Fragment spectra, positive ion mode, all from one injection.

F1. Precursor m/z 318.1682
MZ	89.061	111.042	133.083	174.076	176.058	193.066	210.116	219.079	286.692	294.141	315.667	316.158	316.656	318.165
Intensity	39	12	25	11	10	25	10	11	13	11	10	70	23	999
Tentative composition C16H25NNaO4+. Another ion of the same compound would help confirm this. RT 177 s.

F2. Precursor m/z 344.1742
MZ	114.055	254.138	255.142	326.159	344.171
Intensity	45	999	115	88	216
Formula candidates: C16H26NO7+ (96% of fragment height). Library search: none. RT 177 s.

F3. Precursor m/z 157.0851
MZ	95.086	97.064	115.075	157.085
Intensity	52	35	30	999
Ion C8H13O3+, likely [M+H]+ of C8H12O3; structure open. (p = 0.83). RT 177 s.
Peak formulas, by exact mass: 95.086: C7H11+ (CH2O3 lost); 97.064: C6H9O+ (C2H4O2 lost); 115.075: C6H11O2+ (C2H2O lost); 157.085: C8H13O3+ precursor
Candidates for C8H12O3 [M+H]+, with the chance of each: 0.14 4-methyl-6-prop-2-enyl-1,3-dioxan-2-one, C=CCC1CC(C)OC(=O)O1; 0.07 2-ethyl-5,7-dioxaspiro[3.4]octan-6-one, CCC1CC2(COC(=O)O2)C1; 0.07 4-[(E)-pent-3-enyl]-1,3-dioxolan-2-one, CC=CCCC1COC(=O)O1; 0.72 other

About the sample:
Organism or sample type: Homo sapiens
Acquired on: maXis
Material: facial skin swab
Extract: ethanol-water 1:1
Method: C18 reverse phase, ESI positive, maXis
Clinical group: healthy
Title: Shiseido skin samples
